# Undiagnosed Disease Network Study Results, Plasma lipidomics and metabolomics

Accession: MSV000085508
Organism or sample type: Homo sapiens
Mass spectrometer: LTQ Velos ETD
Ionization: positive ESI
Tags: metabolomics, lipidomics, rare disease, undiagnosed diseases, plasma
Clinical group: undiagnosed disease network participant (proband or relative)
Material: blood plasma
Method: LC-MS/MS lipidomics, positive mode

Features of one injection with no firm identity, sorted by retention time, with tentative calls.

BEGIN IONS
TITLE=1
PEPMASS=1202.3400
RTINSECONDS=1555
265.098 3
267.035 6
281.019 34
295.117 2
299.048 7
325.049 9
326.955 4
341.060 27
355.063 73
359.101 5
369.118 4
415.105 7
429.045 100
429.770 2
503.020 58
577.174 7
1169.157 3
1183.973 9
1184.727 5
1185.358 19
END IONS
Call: Reads as siloxane background ion. This scan alone may not settle the call.

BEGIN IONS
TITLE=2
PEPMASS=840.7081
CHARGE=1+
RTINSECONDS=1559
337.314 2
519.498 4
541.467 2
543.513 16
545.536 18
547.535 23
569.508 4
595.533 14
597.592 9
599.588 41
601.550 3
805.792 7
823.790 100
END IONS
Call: Best ion formula, uncertain: C53H94NO6+. This scan alone may not settle the call.

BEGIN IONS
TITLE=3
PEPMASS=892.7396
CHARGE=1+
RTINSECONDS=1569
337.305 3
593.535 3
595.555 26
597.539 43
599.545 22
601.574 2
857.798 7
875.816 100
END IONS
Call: Best ion formula, uncertain: C57H98NO6+. Much of the strong signal is not assigned to this ion.

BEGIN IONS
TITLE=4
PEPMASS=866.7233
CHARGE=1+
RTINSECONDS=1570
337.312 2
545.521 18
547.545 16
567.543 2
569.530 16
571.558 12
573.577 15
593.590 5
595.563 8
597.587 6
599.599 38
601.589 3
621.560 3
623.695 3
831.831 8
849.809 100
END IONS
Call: Best ion formula, uncertain: C55H96NO6+.

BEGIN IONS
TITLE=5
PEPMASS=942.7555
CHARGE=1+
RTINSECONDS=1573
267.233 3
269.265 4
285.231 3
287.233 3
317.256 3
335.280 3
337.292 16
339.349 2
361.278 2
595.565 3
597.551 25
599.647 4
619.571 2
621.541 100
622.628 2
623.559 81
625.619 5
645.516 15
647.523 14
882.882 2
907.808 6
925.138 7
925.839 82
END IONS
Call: Best ion formula, uncertain: C61H100NO6+.
Annotated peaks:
- 647.523 C40H71O6+
- 623.559 C39H75O5+
- 621.541 C46H69+
- 597.551 C40H71NO2+•

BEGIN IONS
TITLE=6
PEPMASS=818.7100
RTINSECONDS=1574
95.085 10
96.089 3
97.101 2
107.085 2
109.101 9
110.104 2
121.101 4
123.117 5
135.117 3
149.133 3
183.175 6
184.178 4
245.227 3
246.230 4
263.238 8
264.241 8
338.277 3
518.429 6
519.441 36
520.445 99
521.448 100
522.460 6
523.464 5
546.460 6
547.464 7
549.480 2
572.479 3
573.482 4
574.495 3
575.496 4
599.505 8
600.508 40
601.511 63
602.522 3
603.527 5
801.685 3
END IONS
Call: By mass alone: 123.117 C9H15+, 109.101 C8H13+, 95.085 C7H11+.

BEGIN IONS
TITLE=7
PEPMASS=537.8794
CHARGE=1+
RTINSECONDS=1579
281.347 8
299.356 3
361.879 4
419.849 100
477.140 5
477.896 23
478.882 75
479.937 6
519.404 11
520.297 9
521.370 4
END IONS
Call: Reads as inorganic or metal-containing ion.

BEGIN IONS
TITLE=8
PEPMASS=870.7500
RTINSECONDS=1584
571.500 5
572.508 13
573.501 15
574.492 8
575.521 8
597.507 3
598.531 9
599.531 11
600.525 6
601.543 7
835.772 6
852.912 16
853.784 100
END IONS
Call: Best ion formula, uncertain: C55H98NO6+. What was isolated is the M+2 isotope of that ion.

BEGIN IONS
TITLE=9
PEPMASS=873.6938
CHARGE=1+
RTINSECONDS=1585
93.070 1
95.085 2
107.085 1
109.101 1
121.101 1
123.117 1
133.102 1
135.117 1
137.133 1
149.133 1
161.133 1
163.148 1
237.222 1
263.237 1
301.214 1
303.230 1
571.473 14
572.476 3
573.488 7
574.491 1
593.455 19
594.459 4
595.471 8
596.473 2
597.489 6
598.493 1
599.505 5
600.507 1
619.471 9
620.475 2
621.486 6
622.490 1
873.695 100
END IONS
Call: Best ion formula, uncertain: C55H94NaO6+.
Annotated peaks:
- 873.695 C55H94NaO6+ precursor
- 599.505 C39H67O4+
- 571.473 C37H63O4+
- 303.230 C18H32NaO2+
- 301.214 C18H30NaO2+
- 263.237 C18H31O+
- 237.222 C16H29O+
- 135.117 C10H15+
- 123.117 C9H15+
- 121.101 C9H13+
- 109.101 C8H13+
- 95.085 C7H11+
- 93.070 C7H9+

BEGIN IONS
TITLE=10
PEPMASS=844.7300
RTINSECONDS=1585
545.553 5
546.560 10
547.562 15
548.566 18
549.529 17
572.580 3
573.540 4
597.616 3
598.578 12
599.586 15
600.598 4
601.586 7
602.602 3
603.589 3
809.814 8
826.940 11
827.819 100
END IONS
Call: Composition C53H96NO6+; not identified further. What was isolated is the M+2 isotope of that ion.

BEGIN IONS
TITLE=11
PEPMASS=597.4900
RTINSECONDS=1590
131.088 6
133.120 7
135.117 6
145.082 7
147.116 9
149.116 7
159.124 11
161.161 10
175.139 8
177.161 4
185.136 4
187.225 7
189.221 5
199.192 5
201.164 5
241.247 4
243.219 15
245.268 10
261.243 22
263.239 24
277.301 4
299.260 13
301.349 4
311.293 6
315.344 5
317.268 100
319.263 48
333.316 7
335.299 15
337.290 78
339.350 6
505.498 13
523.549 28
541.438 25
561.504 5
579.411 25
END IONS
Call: Best ion formula, uncertain: C39H65O4+. This scan alone may not settle the call.
Annotated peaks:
- 337.290 C25H37+
- 333.316 C23H41O+
- 319.263 C21H35O2+
- 317.268 C18H37O4+
- 261.243 C15H33O3+
- 201.164 C15H21+
- 149.116 C7H17O3+
- 147.116 C11H15+
- 135.117 C10H15+

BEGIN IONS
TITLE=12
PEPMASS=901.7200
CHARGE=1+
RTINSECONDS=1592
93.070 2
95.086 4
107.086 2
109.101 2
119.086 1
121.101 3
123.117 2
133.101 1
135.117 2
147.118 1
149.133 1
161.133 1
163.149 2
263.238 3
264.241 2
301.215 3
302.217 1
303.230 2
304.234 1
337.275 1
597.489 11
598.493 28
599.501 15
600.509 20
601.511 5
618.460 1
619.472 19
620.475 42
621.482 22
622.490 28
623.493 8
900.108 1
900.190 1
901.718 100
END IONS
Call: Best ion formula, uncertain: C57H98NaO6+.
Annotated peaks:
- 901.718 C57H98NaO6+ precursor
- 620.475 C39H65NaO4+•
- 599.501 C37H68NaO4+
- 597.489 C39H65O4+
- 303.230 C18H32NaO2+
- 263.238 C18H31O+
- 135.117 C10H15+
- 123.117 C9H15+
- 121.101 C9H13+
- 109.101 C8H13+
- 107.086 C8H11+
- 95.086 C7H11+
- 93.070 C7H9+

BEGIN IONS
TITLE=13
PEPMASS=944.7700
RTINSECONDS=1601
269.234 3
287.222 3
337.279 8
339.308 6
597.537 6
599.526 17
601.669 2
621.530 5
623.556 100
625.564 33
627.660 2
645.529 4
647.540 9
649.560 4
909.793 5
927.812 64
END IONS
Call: Best ion formula, uncertain: C61H102NO6+.
Annotated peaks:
- 647.540 C44H71O3+
- 623.556 C46H71+
- 599.526 C36H71O6+
- 597.537 C44H69+

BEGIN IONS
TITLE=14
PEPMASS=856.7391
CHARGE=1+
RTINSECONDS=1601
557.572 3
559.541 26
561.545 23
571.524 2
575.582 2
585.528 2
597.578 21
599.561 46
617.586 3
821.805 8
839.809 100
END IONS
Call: Best ion formula, uncertain: C54H98NO6+.

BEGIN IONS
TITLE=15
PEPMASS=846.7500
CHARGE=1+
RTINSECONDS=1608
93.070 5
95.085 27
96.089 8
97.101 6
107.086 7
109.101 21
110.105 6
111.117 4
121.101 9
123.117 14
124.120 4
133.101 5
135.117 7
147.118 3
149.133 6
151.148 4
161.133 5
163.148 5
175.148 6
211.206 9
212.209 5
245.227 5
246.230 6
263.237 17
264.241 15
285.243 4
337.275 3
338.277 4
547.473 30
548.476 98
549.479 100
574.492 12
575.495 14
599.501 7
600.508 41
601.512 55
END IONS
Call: Best ion formula, uncertain: C53H98NO6+. What was isolated is the M+2 isotope of that ion.
